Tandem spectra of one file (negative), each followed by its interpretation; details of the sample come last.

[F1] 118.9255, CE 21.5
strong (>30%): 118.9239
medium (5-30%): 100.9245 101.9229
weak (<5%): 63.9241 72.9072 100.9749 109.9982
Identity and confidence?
Reads as inorganic or metal-containing ion. Estimated probability 0.65. The spectrum may be mixed. Eluted at 25.2 min.

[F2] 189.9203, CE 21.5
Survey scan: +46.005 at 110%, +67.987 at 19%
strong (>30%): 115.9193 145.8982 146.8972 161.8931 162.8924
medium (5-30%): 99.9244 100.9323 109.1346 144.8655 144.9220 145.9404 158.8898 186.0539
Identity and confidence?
Reads as inorganic or metal-containing ion. Estimated probability 0.80. Eluted at 25.2 min.

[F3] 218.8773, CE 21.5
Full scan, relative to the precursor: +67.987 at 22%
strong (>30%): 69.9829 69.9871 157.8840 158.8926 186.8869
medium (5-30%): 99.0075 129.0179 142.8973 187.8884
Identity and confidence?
Reads as inorganic or metal-containing ion. Estimated probability 0.80. Eluted at 25.1 min.

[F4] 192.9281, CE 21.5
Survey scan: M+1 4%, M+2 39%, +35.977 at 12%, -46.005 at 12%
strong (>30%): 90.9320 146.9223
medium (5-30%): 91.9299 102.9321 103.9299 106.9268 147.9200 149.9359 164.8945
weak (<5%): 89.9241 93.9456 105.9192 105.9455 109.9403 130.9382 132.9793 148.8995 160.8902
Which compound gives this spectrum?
Reads as inorganic or metal-containing ion. Estimated probability 0.80. Eluted at 25.1 min.

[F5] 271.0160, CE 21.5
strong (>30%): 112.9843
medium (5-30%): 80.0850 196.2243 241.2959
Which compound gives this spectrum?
Reads as inorganic or metal-containing ion. A better scan would help confirm this. Estimated probability 0.78. Eluted at 25.1 min.

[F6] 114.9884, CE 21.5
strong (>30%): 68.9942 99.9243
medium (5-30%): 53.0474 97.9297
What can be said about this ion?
Reads as inorganic or metal-containing ion. A better scan would help confirm this. Estimated probability 0.78. The spectrum may be mixed. Eluted at 25.1 min.

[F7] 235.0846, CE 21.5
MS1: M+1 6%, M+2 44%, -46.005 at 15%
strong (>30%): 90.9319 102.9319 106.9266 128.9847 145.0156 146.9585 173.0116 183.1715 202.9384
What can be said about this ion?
Reads as inorganic or metal-containing ion. A better scan would help confirm this. Estimated probability 0.78. Eluted at 25.1 min.

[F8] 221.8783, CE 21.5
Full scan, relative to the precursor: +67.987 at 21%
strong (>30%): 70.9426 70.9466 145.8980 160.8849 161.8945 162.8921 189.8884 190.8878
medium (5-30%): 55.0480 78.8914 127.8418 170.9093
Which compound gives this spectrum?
Reads as inorganic or metal-containing ion. Estimated probability 0.80. Eluted at 25.1 min.

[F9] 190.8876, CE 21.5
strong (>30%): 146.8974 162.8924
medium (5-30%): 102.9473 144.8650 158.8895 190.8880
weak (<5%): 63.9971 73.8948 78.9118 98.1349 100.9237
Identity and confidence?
Reads as inorganic or metal-containing ion. Estimated probability 0.80. The spectrum may be mixed. Eluted at 25.2 min.

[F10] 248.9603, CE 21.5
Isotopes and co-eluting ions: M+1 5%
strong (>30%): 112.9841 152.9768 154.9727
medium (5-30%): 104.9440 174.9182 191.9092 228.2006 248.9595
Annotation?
Reads as inorganic or metal-containing ion. Estimated probability 0.80. Eluted at 25.1 min.

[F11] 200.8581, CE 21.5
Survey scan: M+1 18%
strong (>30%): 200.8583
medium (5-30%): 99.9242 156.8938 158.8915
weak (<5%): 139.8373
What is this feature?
Reads as inorganic or metal-containing ion. Estimated probability 0.65. Eluted at 25.1 min.

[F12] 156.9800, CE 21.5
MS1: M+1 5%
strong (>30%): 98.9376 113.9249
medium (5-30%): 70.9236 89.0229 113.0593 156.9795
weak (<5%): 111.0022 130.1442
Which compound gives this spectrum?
Reads as inorganic or metal-containing ion. Estimated probability 0.80. Eluted at 25.2 min.

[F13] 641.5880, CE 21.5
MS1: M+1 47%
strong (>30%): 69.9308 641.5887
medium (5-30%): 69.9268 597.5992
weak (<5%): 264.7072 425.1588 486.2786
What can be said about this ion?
Reads as inorganic or metal-containing ion. Estimated probability 0.65. Eluted at 25.1 min.

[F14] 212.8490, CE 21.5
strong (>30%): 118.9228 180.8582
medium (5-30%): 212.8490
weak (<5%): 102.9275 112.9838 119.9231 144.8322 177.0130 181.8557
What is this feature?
Reads as inorganic or metal-containing ion. Estimated probability 0.80. The spectrum may be mixed. Eluted at 25.1 min.

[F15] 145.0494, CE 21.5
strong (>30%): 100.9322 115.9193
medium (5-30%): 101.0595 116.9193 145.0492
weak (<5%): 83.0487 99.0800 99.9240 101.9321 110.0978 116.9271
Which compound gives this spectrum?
Reads as inorganic or metal-containing ion. Estimated probability 0.80. The spectrum may be mixed. Eluted at 25.2 min.

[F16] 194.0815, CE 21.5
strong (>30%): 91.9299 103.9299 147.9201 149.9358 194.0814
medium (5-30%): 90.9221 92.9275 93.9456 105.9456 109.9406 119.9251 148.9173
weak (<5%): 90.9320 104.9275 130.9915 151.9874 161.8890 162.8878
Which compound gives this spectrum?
Reads as inorganic or metal-containing ion. Estimated probability 0.80. The spectrum may be mixed. Eluted at 25.1 min.

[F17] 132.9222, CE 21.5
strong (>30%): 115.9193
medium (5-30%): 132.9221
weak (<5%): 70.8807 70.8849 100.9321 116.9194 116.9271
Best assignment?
Reads as inorganic or metal-containing ion. A better scan would help confirm this. Estimated probability 0.78. Eluted at 25.1 min.

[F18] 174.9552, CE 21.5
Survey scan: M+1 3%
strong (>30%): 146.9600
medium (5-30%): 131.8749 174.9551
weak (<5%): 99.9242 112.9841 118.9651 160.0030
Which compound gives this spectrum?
Best ion formula, uncertain: C4ClN2O4-. Estimated probability 0.63. Eluted at 25.2 min.
Assigned peaks: 174.9551 precursor; 146.9600 C3ClN2O3-
Possible structures for C4HClN2O4 [M-H]- (probability): 1-chloro-1,3-diazinane-2,4,5,6-tetrone, O=C1NC(=O)N(Cl)C(=O)C1=O, p=13%; O=C1NC(=O)C(=O)N(Cl)C1=O (in silico), p=9%; other, p=78%

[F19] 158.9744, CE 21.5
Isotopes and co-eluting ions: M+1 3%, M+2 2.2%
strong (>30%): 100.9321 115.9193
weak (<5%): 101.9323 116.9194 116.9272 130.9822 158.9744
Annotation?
Reads as inorganic or metal-containing ion. Estimated probability 0.80. Eluted at 25.1 min.

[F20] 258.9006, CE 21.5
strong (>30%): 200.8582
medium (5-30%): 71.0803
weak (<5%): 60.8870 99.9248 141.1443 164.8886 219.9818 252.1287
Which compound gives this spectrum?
Reads as inorganic or metal-containing ion. A better scan would help confirm this. Estimated probability 0.78. Eluted at 25.2 min.

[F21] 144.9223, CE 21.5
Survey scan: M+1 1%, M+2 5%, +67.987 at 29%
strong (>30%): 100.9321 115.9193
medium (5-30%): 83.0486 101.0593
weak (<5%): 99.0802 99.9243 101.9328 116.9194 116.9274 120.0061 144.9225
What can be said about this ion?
Reads as inorganic or metal-containing ion. Estimated probability 0.80. Eluted at 25.1 min.

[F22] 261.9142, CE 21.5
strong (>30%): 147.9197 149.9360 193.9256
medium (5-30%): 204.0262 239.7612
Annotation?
Reads as inorganic or metal-containing ion. A better scan would help confirm this. Estimated probability 0.78. Eluted at 25.1 min.

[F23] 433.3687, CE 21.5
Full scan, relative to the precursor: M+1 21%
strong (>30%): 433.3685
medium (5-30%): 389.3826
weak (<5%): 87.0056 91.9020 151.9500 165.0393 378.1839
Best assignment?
Best ion formula, uncertain: C28H49O3-. A better scan would help confirm this. Eluted at 25.1 min.

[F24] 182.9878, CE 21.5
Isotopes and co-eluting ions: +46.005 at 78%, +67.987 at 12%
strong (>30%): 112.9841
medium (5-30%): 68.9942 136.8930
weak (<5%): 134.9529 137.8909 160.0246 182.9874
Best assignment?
Reads as inorganic or metal-containing ion. Estimated probability 0.80. Eluted at 25.1 min.

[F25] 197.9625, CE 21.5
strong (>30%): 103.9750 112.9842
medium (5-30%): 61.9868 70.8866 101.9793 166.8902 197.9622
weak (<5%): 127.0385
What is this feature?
Reads as inorganic or metal-containing ion. Estimated probability 0.80. Eluted at 25.2 min.

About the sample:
Organism or sample type: Solanum lycopersicum
Mass spectrometer: Thermo Q Exactive Plus Orbitrap
Study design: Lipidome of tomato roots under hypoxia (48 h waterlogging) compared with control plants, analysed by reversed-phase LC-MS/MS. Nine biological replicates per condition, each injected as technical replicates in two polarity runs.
This injection: extract: isopropanol/chloroform/methanol lipid extraction; treatment: hypoxia (48 h waterlogging); method: C30 reversed phase, negative mode; material: roots; strain: Moneymaker
Data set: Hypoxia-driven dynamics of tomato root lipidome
